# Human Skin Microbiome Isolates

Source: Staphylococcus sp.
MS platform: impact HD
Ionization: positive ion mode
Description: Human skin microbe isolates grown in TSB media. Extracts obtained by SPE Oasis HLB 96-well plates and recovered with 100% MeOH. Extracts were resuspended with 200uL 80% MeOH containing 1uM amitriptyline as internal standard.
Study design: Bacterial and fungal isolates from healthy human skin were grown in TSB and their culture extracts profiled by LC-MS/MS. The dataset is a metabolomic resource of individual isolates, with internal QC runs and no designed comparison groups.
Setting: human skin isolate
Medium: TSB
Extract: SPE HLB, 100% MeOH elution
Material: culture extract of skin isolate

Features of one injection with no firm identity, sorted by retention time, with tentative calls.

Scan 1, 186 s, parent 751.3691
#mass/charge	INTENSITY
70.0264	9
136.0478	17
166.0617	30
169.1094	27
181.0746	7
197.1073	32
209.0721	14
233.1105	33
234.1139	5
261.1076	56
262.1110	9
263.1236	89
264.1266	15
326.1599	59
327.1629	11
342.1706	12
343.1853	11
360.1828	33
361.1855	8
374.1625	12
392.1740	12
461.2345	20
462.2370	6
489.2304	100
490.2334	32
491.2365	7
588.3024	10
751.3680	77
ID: Best ion formula, uncertain: C38H51N6O10+. The call may need more than this one scan.
Peak formulas, by exact mass: m/z 166.0617 C7H8N3O2+ | m/z 197.1073 C13H13N2+ | m/z 261.1076 C10H17N2O6+ | m/z 263.1236 C10H19N2O6+ | m/z 326.1599 C16H24NO6+ | m/z 360.1828 C21H22N5O+ | m/z 461.2345 C18H33N6O8+ | m/z 489.2304 C19H33N6O9+ | m/z 588.3024 C29H42N5O8+ | m/z 751.3680 precursor
Possible structures for C38H50N6O10 [M+H]+ (probability): 42% CC(C)C(NC(=O)C1CCCN1C(=O)C(N)Cc1ccc(O)cc1)C(=O)NC(CCC(=O)O)C(=O)N1CCCC1C(=O)NC(Cc1ccccc1)C(=O)O | 58% none of these

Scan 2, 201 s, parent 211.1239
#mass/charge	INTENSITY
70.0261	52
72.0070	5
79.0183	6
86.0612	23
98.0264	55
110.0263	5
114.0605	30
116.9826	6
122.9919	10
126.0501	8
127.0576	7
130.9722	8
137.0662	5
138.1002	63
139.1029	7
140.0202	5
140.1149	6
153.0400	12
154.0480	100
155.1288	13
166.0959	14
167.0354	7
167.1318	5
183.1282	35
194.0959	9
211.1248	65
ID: Neutral losses: CO to 183.1282.

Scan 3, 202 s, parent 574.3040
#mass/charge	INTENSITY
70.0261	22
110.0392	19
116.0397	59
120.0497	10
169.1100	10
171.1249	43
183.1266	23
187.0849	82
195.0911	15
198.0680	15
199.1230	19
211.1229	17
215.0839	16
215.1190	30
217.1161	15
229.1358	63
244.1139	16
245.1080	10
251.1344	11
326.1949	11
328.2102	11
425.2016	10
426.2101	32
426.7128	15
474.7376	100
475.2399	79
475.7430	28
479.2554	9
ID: No confident match or formula.

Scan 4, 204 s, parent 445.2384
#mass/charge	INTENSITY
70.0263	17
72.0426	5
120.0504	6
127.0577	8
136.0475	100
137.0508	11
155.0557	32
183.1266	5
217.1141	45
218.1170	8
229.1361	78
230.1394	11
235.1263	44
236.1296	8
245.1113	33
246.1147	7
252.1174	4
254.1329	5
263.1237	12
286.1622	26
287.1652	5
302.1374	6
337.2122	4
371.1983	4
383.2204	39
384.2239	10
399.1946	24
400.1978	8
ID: Probably not a sample metabolite as such: magnesium adduct ion, MgC17H38N2O8Na+.

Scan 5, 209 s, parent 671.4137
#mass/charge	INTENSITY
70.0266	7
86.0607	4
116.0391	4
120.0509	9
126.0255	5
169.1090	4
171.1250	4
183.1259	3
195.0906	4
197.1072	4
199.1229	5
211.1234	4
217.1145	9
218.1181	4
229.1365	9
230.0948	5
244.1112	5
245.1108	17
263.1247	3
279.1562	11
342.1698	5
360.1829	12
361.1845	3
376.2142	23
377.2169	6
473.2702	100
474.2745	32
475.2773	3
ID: Best ion formula, uncertain: C35H55N6O7+. The call may need more than this one scan.
Peak formulas, by exact mass: m/z 197.1072 C13H13N2+ | m/z 199.1229 C13H15N2+ | m/z 244.1112 C18H14N+ | m/z 279.1562 C12H19N6O2+ | m/z 342.1698 C20H24NO4+ | m/z 376.2142 C22H26N5O+ | m/z 473.2702 C20H37N6O7+

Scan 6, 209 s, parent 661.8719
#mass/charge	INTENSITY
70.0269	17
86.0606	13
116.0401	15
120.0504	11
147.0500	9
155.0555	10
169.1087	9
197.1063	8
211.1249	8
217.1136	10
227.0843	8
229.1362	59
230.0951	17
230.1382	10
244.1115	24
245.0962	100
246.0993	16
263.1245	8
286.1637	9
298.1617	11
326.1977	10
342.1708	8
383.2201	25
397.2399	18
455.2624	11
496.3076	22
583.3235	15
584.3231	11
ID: Small ions: 169.1087 C7H13N4O+, 86.0606 C4H8NO+.

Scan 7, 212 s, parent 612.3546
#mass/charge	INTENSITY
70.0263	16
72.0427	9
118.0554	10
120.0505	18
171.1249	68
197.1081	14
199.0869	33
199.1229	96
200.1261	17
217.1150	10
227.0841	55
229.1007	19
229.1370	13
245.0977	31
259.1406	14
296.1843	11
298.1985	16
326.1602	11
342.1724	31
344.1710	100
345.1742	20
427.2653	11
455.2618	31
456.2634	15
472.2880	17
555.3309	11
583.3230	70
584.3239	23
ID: No confident match or formula.

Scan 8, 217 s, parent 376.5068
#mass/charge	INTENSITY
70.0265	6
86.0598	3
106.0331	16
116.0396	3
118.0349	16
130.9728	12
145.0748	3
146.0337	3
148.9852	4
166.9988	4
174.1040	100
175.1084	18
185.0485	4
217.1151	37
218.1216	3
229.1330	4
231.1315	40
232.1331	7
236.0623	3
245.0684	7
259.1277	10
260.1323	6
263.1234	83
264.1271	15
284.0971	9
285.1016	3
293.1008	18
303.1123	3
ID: Reads as inorganic or metal-containing ion. This scan alone may not settle the call.

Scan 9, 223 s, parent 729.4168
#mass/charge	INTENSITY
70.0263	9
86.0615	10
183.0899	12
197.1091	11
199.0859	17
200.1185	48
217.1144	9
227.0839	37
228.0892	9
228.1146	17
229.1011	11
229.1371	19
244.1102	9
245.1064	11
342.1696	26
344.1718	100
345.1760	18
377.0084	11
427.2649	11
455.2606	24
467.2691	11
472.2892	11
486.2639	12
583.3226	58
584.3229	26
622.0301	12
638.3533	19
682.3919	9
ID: Neutral losses: C3H9NO2 to 638.3533.

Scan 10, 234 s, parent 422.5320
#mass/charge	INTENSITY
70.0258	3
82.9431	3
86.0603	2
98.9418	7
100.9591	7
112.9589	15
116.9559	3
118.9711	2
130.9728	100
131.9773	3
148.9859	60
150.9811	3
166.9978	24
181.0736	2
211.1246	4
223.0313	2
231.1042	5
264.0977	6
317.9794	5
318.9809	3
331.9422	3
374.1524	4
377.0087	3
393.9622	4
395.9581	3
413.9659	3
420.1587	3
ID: Reads as inorganic or metal-containing ion.

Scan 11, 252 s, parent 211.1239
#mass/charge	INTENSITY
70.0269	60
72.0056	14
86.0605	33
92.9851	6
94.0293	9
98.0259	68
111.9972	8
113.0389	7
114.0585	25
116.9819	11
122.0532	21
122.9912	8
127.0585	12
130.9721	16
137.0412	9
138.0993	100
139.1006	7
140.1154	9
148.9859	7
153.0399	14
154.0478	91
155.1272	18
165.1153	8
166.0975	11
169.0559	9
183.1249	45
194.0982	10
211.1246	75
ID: Small ions: 113.0389 C9H5+.

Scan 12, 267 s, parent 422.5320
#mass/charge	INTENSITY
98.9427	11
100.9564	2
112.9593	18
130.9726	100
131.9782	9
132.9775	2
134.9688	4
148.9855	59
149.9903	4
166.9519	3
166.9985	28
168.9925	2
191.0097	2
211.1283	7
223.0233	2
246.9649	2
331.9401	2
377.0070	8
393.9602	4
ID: Reads as inorganic or metal-containing ion.

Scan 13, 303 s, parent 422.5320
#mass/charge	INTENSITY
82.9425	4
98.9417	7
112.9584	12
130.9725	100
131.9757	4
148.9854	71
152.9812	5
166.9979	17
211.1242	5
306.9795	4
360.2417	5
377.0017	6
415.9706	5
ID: Reads as inorganic or metal-containing ion.

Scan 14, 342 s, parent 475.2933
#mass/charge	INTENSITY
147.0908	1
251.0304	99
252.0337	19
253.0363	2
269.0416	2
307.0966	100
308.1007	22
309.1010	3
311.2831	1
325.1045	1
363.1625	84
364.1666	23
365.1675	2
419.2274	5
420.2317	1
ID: Best ion formula, uncertain: C26H35N8O+. This ion alone may not settle the call. Some main peaks are unassigned, so the spectrum may be mixed.

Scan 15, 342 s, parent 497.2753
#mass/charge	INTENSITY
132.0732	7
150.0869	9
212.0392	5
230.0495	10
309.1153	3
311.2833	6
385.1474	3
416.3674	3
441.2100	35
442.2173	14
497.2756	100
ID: Best ion formula, uncertain: C26H34N8NaO+. This scan alone may not settle the call.

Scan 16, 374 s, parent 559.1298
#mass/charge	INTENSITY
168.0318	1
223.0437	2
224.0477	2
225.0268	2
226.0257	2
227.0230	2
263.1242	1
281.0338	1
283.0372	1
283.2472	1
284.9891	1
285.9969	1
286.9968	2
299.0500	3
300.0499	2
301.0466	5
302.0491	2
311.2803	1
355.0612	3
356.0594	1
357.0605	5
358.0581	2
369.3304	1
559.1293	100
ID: Best ion formula, uncertain: C26H25ClN6NaO3S+. This scan alone may not settle the call.
Possible structures for C26H25ClN6O3S [M+Na]+ (probability): 8% N#CCCN(C1CCCC1)S(=O)(=O)c1ccc(Nc2ncc3c(n2)-c2ccc(Cl)cc2NC(=O)C3)cc1 | 3% [C-]#[N+]CCN(C1CCCC1)S(=O)(=O)c1ccc(Nc2ncc3c(n2)-c2ccc(Cl)cc2NC(=O)C3)cc1 | 89% none of these

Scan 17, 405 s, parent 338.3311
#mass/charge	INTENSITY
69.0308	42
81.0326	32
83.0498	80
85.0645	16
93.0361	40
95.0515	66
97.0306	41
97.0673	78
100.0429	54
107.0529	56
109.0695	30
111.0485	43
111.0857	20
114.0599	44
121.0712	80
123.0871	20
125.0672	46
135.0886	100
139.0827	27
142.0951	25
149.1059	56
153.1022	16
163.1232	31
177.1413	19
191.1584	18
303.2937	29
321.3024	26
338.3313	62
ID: Neutral losses: H2O + NH3 to 303.2937. Small ions: 85.0645 C5H9O+.

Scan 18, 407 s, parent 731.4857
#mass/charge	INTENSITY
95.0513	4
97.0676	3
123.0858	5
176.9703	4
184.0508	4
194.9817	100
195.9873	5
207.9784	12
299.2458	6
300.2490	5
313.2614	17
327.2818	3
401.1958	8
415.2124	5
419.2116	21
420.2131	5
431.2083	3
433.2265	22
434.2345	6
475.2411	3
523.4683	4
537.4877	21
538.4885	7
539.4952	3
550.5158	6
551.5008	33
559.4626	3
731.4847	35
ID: Best ion formula, uncertain: C37H73NaO10P+.
Peak formulas, by exact mass: m/z 537.4877 C34H65O4+ | m/z 551.5008 C33H68NaO4+ | m/z 731.4847 precursor

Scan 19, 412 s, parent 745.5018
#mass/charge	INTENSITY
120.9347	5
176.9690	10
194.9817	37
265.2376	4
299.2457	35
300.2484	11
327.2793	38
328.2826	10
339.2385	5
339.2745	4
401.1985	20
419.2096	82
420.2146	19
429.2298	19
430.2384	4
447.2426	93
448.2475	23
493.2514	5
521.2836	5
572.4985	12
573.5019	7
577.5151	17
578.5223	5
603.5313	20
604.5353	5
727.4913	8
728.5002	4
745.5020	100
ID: Best ion formula, uncertain: C38H75NaO10P+. This ion alone may not settle the call.
